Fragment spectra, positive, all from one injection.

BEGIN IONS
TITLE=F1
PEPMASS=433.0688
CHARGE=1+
74.060 29 C3H8NO+
102.055 45 C4H8NO2+
120.065 73
312.032 30 C16H10NO4S+
314.047 74 C16H12NO4S+
330.042 26 C16H12NO5S+
358.037 55 C17H12NO6S+
376.048 61 C17H14NO7S+
415.059 100 C19H15N2O7S+
433.069 62 C19H17N2O8S+ precursor
END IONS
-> Likely formula C19H16N2O8S ([M+H]+, ion C19H17N2O8S+). Estimated probability 0.81. Retention time: 4.5 min.

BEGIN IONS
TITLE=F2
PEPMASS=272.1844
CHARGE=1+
62.060 33 C2H8NO+
91.054 10 C7H7+
132.081 22 C9H10N+
133.101 16 C10H13+
147.117 15 C11H15+
188.070 28
193.122 31 C12H17O2+
236.164 100 C14H22NO2+
254.175 76 C14H24NO3+
272.185 12 C14H26NO4+ precursor
END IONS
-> A weak lead: NAE 12:2;O2, C14H25NO4, [M+H]+. Estimated probability 0.51. Retention time: 4.6 min.

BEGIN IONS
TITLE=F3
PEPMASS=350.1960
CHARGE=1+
161.132 19 C12H17+
163.148 48 C12H19+
188.055 40 C7H10NO5+
259.060 20
304.068 21
304.190 22 C18H26NO3+
309.180 100
332.185 26 C19H26NO4+
333.029 19
350.197 70 C19H28NO5+ precursor
END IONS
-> Likely formula C19H27NO5 ([M+H]+, ion C19H28NO5+). Estimated probability 0.94. Retention time: 4.5 min.

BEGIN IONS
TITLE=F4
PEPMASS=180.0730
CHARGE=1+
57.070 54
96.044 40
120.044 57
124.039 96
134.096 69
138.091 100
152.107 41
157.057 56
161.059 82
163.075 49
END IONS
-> By mass alone: 134.096 C9H12N+, 96.044 C5H6NO+, 57.070 C4H9+. Formula: undetermined. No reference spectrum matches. Retention time: 4.5 min.

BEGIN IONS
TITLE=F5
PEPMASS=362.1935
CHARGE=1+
130.065 100 C9H8N+
146.060 7 C9H8NO+
159.091 10
185.071 23
188.070 50 C11H10NO2+
205.097 21
248.089 10 C11H15NNaO4+
326.047 8
344.058 11
362.194 53 C18H29NNaO5+ precursor
END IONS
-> Likely formula C18H29NO5 ([M+Na]+, ion C18H29NNaO5+). This scan alone may not settle the call. Estimated probability 0.77. Retention time: 4.5 min.

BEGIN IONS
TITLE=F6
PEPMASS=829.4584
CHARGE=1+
58.065 70 C3H8N+
171.149 30 C9H19N2O+
199.144 37 C10H19N2O2+
217.097 16 C12H13N2O2+
302.149 27 C16H20N3O3+
312.170 55 C18H22N3O2+
330.180 18 C18H24N3O3+
358.212 17 C20H28N3O3+
415.233 100
416.237 13
END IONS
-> Best ion formula, uncertain: C44H61N8O8+. Estimated probability 0.81. Retention time: 4.6 min.

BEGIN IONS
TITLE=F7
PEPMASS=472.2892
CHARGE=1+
81.070 16 C6H9+
84.081 10 C5H10N+
101.023 17 C4H5O3+
102.091 12 C5H12NO+
123.117 43 C9H15+
159.065 22 C7H11O4+
201.111 9 C10H17O4+
216.123 100 C10H18NO4+
258.170 76 C13H24NO4+
472.289 66 C24H42NO8+ precursor
END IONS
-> Best ion formula, uncertain: C24H42NO8+. This scan alone may not settle the call. Estimated probability 0.78. Retention time: 4.6 min.

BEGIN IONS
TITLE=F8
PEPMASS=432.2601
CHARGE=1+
58.065 79 C3H8N+
171.149 26 C9H19N2O+
199.144 34 C10H19N2O2+
238.154 27 C12H20N3O2+
302.149 35 C16H20N3O3+
312.170 87 C18H22N3O2+
358.037 38
376.048 22
415.058 31
415.233 100 C22H31N4O4+
END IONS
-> [M+NH4]+ of C22H30N4O4; a weak lead is Tentoxin, CC(C)CC1NC(=O)C(C)N(C)C(=O)CNC(=O)C(=Cc2ccccc2)N(C)C1=O or something close to it. Estimated probability 0.66. Retention time: 4.6 min.
Possible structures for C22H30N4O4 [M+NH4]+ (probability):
- Tentoxin, CC(C)CC1NC(=O)C(C)N(C)C(=O)CNC(=O)C(=Cc2ccccc2)N(C)C1=O, p=66%
- other, p=34%

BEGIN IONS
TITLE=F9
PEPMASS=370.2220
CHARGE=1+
147.065 21 C6H11O4+
179.143 23 C12H19O+
198.112 58 C10H16NO3+
224.128 28 C12H18NO3+
240.123 28 C12H18NO4+
252.123 23 C13H18NO4+
272.067 38
329.173 52
347.991 18
370.221 100 C19H32NO6+ precursor
END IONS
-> Best ion formula, uncertain: C19H32NO6+. This scan alone may not settle the call. Estimated probability 0.75. Retention time: 4.5 min.

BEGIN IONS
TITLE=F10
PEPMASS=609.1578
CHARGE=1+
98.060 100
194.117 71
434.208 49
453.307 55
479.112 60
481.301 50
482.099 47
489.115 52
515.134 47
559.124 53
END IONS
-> By mass alone: 98.060 C5H8NO+. Formula: undetermined. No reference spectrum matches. Retention time: 4.6 min.

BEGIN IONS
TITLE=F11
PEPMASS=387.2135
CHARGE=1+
58.065 14
132.081 7
155.154 3
189.102 4
247.166 60 C14H24NaO2+
248.170 6
256.180 7 C16H25NaO+•
302.185 6
358.212 9 C20H31NaO4+•
387.212 100 C21H32NaO5+ precursor
END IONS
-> Likely formula C21H32O5 ([M+Na]+, ion C21H32NaO5+). Estimated probability 0.75. Retention time: 4.6 min.
Possible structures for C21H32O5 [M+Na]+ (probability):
- Talarolutin B, CC1CC(=O)C2=C(O1)OC1(C)CCC3C(C)(C)C(O)CC(O)C3(C)C1C2, p=14%
- Tricycloalternarene 6a, CC(CCC(O)C(C)(C)O)C1=CCC2(C)OC3=C(CC12)C(=O)CCC3O, p=3%
- Tricycloalternarene 6b, CC(CCC(O)C(C)(C)O)C1=CCC2(C)OC3=C(CC12)C(=O)C(O)CC3, p=3%
- other, p=80%

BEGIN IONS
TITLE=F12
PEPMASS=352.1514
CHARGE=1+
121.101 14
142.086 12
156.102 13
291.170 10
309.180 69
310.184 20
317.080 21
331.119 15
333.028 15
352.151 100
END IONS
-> Best ion formula, uncertain: C19H23NNaO4+. Retention time: 4.5 min.

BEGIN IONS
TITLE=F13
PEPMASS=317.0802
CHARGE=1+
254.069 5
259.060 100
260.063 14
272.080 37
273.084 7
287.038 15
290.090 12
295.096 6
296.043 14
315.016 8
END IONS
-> Best ion formula, uncertain: C20H13O4+. This ion alone may not settle the call. Much of the strong signal is not assigned to this ion. Retention time: 4.5 min.

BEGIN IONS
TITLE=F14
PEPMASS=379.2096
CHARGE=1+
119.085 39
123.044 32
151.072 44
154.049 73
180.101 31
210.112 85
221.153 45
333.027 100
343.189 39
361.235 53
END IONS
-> Likely formula C21H30O6 ([M+H]+, ion C21H31O6+). Retention time: 4.5 min.

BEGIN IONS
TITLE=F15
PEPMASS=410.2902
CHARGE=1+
154.050 24 C7H8NO3+
189.164 19 C14H21+
210.112 36 C11H16NO3+
226.032 17
329.210 45 C21H29O3+
347.221 54 C21H31O4+
351.213 14
365.232 15 C21H33O5+
369.204 20
370.162 100
END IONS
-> Best ion formula, uncertain: C23H40NO5+. This scan alone may not settle the call. Estimated probability 0.76. Retention time: 4.5 min.
Possible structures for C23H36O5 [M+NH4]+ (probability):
- 20,22-dihydrodigoxigenin, CC12CCC(O)CC1CCC1C2CC(O)C2(C)C(C3COC(=O)C3)CCC12O, p=10%
- other, p=90%

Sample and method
Organism: Alternaria
MS platform: Q Exactive
Time: 3 weeks
Extract: ethyl acetate
Material: fungal culture extract
Method: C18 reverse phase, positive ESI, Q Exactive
Data set: Chemical and Genetic Fungal Diversity
